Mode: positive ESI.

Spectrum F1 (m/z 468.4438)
368.355[1000] C23H46NO2+|311.301[263]|172.115[240]|468.446[215]|328.318[184] C20H42NO2+|369.350[184] C27H45+|312.295[109]|370.352[65]|466.439[63]|394.374[60]|102.102[54]|123.121[54]|329.392[54]|116.052[52]|82.076[50]|287.187[48]|308.753[46]|326.299[46]|454.431[44] C28H56NO3+
Assignment: Tentatively CCCCCCCCCCCCCCCCCC(=O)OCCN1C(C)(C)CC(O)CC1(C)C or a related isomer (C29H57NO3, [M+H]+). A better scan would help confirm this. RT 498 s.
Candidates for C29H57NO3 [M+H]+, with the chance of each: 0.66 CCCCCCCCCCCCCCCCCC(=O)OCCN1C(C)(C)CC(O)CC1(C)C | 0.34 other

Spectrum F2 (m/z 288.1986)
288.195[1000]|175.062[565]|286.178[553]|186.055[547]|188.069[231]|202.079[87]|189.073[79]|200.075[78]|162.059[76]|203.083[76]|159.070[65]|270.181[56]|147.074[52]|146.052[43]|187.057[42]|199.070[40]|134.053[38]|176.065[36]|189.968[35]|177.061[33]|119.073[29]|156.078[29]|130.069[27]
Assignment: Tentative composition C18H26NO2+. A better scan would help confirm this. RT 502 s.

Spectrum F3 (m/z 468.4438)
368.348[1000]|311.295[629] C20H39O2+|369.358[548]|468.437[509] C29H58NO3+ (precursor)|172.114[299]|328.319[266] C20H42NO2+|312.299[171]|466.449[114]|84.079[102] C5H10N+|370.362[102]|102.095[93]|287.167[87]|376.323[84]|85.058[81]|267.266[81] C18H35O+|184.171[78] C11H22NO+|116.056[75]|202.176[75]|81.068[72]|91.056[72]|412.379[72] C25H50NO3+|128.143[60] C8H18N+|329.316[54]
Assignment: Tentatively CCCCCCCCCCCCCCCCCC(=O)OCCN1C(C)(C)CC(O)CC1(C)C or a related isomer (C29H57NO3, [M+H]+). RT 504 s.
Candidates for C29H57NO3 [M+H]+, with the chance of each: 0.61 CCCCCCCCCCCCCCCCCC(=O)OCCN1C(C)(C)CC(O)CC1(C)C | 0.39 other

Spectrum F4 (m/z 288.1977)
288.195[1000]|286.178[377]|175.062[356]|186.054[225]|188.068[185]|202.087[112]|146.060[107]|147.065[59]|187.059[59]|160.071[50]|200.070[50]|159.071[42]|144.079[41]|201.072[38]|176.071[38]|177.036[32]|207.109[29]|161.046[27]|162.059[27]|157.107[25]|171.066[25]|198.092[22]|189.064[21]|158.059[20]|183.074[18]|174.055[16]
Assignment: Likely calcium adduct ion: CaC17H30N+. RT 505 s.

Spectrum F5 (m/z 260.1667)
260.165[1000]|175.063[460]|147.066[188]|176.062[156]|146.062[137]|186.056[94]|162.048[48]|188.072[45] C11H10NO2+|258.159[45]|159.071[41]|185.095[40] C13H13O+|161.046[38]|172.084[35]|133.059[33]|201.118[33]|160.074[31]|245.127[31]|177.079[29]|189.065[28]|103.050[26]|218.141[26]
Assignment: Ion C16H22NO2+, likely [M+H]+ of C16H21NO2; structure open. RT 506 s.
Candidates for C16H21NO2 [M+H]+, with the chance of each: 0.37 2-heptyl-3-hydroxy-4(1H)-Quinolone, CCCCCCCc1nc2ccccc2c(O)c1O | 0.63 other

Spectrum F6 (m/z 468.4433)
311.295[1000] C20H39O2+|468.442[708] C29H58NO3+ (precursor)|368.349[587] C23H46NO2+|328.319[289] C20H42NO2+|369.356[289]|312.308[202]|184.163[131]|172.116[103]|394.364[96] C25H48NO2+|329.314[78]|412.375[76] C25H50NO3+|123.121[67]|249.286[62]|465.266[57]|102.088[53]|260.160[50]|465.373[50]|466.449[46]
Assignment: Tentative composition C29H58NO3+. A better scan would help confirm this. RT 507 s.

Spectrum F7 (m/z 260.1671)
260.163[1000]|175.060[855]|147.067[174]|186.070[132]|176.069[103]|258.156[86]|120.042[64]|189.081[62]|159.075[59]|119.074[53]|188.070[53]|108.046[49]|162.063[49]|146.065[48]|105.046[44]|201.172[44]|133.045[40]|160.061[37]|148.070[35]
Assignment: [M+H]+ of C16H21NO2; best candidate, uncertain: 2-heptyl-3-hydroxy-4(1H)-Quinolone, CCCCCCCc1nc2ccccc2c(O)c1O. RT 508 s.

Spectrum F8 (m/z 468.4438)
368.353[1000] C23H46NO2+|311.296[613] C20H39O2+|468.442[280] C29H58NO3+ (precursor)|328.319[166] C20H42NO2+|172.117[141]|312.296[135]|179.052[80]|369.345[76]|166.158[61] C11H20N+|329.329[59]|99.078[57]|310.298[57]|288.032[55]|313.290[55]|116.061[48]|466.244[44]|408.167[42]
Assignment: Tentatively CCCCCCCCCCCCCCCCCC(=O)OCCN1C(C)(C)CC(O)CC1(C)C or a related isomer (C29H57NO3, [M+H]+). RT 508 s.
Candidates for C29H57NO3 [M+H]+, with the chance of each: 0.60 CCCCCCCCCCCCCCCCCC(=O)OCCN1C(C)(C)CC(O)CC1(C)C | 0.40 other

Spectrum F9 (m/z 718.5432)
577.523[1000] C37H69O4+|578.529[587] C33H73NO4P+|265.252[427] C18H33O+|282.277[400] C18H36NO+|149.134[182]|239.241[177]|579.509[163] C33H72O5P+|339.281[136]|109.105[121]|575.499[121]|95.087[109] C7H11+|313.278[107]|83.083[95]|123.121[87]|139.112[83] C9H15O+|134.098[80]|97.064[78] C6H9O+|122.119[78]|308.286[78]|163.142[75]|580.527[75]|173.023[70]|242.927[70]|283.277[70]|137.127[68]|340.296[66]|191.069[63] C11H11O3+|576.505[63]
Assignment: Ion C39H77NO8P+, likely [M+H]+ of C39H76NO8P; structure open. RT 525 s.

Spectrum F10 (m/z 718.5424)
577.518[1000] C37H69O4+|578.526[323] C33H73NO4P+|239.246[141]|308.295[123] C20H38NO+|575.498[96]|265.252[92] C18H33O+|95.084[80] C7H11+|579.515[80] C33H72O5P+|309.290[65]|240.243[60]|121.107[58]|247.242[58] C18H31+|313.246[51]|542.725[51]|135.119[49]|124.014[47]|282.274[47]
Assignment: Tentative composition C39H77NO8P+. A better scan would help confirm this. RT 527 s.

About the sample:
Organism or sample type: Pseudomonas aeruginosa
Instrument: microTOF LC
This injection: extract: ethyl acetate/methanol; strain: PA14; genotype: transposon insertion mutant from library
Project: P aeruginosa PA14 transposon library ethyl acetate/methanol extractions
Keywords: proteomics
